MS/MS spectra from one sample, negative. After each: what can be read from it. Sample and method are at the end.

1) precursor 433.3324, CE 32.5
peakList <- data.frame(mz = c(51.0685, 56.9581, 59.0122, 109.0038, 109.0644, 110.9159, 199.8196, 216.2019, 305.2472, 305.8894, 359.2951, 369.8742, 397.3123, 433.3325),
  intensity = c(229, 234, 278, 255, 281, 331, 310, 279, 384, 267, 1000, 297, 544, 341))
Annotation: Ion formula probably C27H45O4-. Much of the strong signal is not assigned to this ion. RT 2.6 min.

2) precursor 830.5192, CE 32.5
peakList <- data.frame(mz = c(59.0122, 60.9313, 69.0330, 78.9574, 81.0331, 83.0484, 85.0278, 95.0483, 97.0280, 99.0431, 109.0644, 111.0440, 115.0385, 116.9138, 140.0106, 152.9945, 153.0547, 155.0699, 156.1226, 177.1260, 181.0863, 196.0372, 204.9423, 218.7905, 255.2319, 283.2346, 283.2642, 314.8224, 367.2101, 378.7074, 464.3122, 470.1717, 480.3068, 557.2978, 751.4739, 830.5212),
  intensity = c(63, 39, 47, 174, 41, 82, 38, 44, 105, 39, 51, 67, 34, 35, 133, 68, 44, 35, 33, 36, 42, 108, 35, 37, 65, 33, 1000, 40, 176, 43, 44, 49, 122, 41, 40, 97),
  ion = c(NA, NA, NA, NA, NA, NA, NA, NA, NA, NA, NA, NA, NA, NA, "C6H4O4-•", NA, "C8H9O3-", NA, NA, NA, "C10H13O3-", "C5H11NO5P-", NA, NA, "C16H31O2-", NA, "C18H35O2-", NA, NA, NA, NA, NA, NA, NA, "C38H72O12P- loss of C5H5N", "C43H77NO12P- (precursor)"))
Annotation: [M-H]- of C43H78NO12P; a weak lead is CCC=CCC(O)C=CC1OC(O)CC(O)C1CC=CCCCC(=O)OC(COC(=O)CCCCCCCCCCCCCCCCC)COP(=O)(O)OCCN or something close to it. (p = 0.65). RT 2.7 min.

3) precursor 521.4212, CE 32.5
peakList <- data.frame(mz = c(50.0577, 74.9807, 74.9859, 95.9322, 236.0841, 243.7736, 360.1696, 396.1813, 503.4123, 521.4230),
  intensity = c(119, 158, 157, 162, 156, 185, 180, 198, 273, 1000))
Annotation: Ion formula probably C32H57O5-. RT 2.6 min.

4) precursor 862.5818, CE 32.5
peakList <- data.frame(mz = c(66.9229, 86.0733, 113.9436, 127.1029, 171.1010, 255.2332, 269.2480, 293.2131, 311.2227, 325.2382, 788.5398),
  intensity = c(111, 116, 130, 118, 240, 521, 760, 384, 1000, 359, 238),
  ion = c(NA, NA, NA, NA, NA, "C16H31O2-", "C17H33O2-", NA, "C18H31O4-", "C19H33O4-", NA))
Annotation: Tentatively the lipid PC 36:2;O2 (C44H84NO10P, [M+HCOO]-). (p = 0.53). RT 2.7 min.

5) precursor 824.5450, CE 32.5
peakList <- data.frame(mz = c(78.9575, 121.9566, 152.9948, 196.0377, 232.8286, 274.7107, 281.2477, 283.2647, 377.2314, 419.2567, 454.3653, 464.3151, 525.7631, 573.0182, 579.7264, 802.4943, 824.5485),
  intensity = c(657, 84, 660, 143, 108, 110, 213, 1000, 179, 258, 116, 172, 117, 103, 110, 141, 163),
  ion = c(NA, NA, "C3H6O5P-", "C5H11NO5P-", NA, NA, "C18H33O2-", "C18H35O2-", NA, "C21H40O6P-", "C23H53NO5P-", "C23H47NO6P-", NA, NA, NA, NA, "C45H79NO10P- (precursor)"))
Annotation: Ion formula probably C45H79NO10P-. Class: Glycerophospholipids. (p = 0.56). RT 2.7 min.

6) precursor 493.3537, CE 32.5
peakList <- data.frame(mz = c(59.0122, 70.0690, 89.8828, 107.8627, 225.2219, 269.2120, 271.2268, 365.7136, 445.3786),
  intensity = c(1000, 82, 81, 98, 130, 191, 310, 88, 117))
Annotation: Ion formula probably C29H49O6-. This ion alone may not settle the call. Much of the strong signal is not assigned to this ion. The spectrum may be mixed. RT 2.6 min.

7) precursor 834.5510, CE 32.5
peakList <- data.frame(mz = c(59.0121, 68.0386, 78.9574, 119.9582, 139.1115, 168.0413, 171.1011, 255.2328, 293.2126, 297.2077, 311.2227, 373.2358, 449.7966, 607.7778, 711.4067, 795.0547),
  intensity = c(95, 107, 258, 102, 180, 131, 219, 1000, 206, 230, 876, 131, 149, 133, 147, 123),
  ion = c(NA, NA, NA, NA, NA, NA, NA, "C16H31O2-", "C18H29O3-", NA, "C18H31O4-", "C16H38O7P-", NA, NA, NA, NA))
Annotation: Ion formula probably C43H81NO12P-. (p = 0.76). RT 2.6 min.

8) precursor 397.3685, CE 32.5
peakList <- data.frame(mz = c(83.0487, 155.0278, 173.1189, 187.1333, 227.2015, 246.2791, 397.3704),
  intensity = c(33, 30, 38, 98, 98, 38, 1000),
  ion = c(NA, NA, "C9H17O3-", "C10H19O3-", "C14H27O2-", NA, "C25H49O3- (precursor)"))
Annotation: Ion formula probably C25H49O3-. (p = 0.62). RT 2.7 min.

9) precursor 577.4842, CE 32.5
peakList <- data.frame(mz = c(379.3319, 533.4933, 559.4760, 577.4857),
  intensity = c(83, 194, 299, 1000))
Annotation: Ion formula probably C36H65O5-. RT 2.7 min.

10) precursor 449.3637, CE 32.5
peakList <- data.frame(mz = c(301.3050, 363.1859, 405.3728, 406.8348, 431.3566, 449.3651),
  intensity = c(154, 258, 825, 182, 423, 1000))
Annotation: Composition C28H49O4-; not identified further. RT 2.5 min.

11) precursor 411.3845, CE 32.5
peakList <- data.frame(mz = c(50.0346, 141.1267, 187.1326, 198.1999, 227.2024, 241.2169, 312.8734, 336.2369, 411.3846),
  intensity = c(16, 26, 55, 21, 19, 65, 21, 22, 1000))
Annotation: Ion formula probably C26H51O3-. RT 2.8 min.

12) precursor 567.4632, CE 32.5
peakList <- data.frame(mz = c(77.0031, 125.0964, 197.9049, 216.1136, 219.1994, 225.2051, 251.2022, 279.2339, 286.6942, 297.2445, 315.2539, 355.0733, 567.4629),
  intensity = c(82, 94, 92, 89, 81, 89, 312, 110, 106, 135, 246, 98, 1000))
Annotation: Ion formula probably C34H63O6-. RT 2.4 min.

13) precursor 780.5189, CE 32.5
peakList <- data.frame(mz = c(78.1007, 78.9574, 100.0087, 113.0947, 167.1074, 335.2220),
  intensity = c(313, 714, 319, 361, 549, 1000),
  ion = c(NA, NA, NA, NA, "C10H15O2-", "C20H31O4-"))
Annotation: Ion formula probably C43H75NO9P-. This ion alone may not settle the call. (p = 0.71). RT 2.9 min.

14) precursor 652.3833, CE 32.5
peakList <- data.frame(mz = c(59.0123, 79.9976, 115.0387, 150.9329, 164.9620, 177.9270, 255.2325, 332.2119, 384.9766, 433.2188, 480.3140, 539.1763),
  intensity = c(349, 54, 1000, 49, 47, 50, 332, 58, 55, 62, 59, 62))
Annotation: Ion formula probably C31H59NO11P-. This ion alone may not settle the call. RT 2.2 min.

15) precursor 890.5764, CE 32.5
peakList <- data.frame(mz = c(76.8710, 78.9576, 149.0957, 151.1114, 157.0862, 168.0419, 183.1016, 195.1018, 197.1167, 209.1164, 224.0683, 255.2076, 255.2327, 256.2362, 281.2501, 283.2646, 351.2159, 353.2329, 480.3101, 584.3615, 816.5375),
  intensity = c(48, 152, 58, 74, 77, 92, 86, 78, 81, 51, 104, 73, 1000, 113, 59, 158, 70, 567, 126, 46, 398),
  ion = c(NA, NA, NA, NA, "C8H13O3-", "C4H11NO4P-", "C10H15O3-", "C11H15O3-", NA, NA, "C7H15NO5P-", NA, "C16H31O2-", NA, NA, "C18H35O2-", NA, "C20H33O5-", NA, NA, "C43H79NO11P- loss of C3H6O2"))
Annotation: Ion formula probably C46H85NO13P-. (p = 0.52). RT 2.6 min.

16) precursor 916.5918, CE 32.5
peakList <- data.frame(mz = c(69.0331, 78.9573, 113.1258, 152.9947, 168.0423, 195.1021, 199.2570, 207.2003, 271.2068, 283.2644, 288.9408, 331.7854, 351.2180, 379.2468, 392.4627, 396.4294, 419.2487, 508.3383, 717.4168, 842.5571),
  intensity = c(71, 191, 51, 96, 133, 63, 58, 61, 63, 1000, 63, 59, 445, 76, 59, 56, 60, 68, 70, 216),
  ion = c(NA, NA, NA, "C3H6O5P-", "C4H11NO4P-", "C11H15O3-", NA, NA, "C19H27O-", "C18H35O2-", NA, NA, "C20H31O5-", NA, NA, NA, NA, NA, NA, NA))
Annotation: [M+CH3COO]- of C46H84NO11P; a weak lead is CCCCCCCCCCCCCCCCCC(=O)OCC(COP(=O)([O-])OCC[N+](C)(C)C)OC(=O)CCCC=CCC1C(O)CC(=O)C1C=CC(O)CCCCC or something close to it. (p = 0.51). RT 2.7 min.
Structure candidates for C46H84NO11P [M+CH3COO]-, most likely first: CCCCCCCCCCCCCCCCCC(=O)OCC(COP(=O)([O-])OCC[N+](C)(C)C)OC(=O)CCCC=CCC1C2CC(OO2)C1C=CC(O)CCCCC (0.17); CCCCCCCCCCCCCCCCCC(=O)OCC(COP(=O)([O-])OCC[N+](C)(C)C)OC(=O)CCCC=CCC1C(O)CC(=O)C1C=CC(O)CCCCC (0.04); something else (0.79)

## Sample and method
Sample origin: Homo sapiens
Mass spectrometer: Thermo Q Exactive Orbitrap
Sample: extract: methanol; clinical group: healthy control; material: whole blood; method: reversed-phase C18, negative mode; sample source: Whole blood; chromatography: Reversed phase; Phenomenex Kinetex C18 (30 x 2.1mm,1.7um)
Study: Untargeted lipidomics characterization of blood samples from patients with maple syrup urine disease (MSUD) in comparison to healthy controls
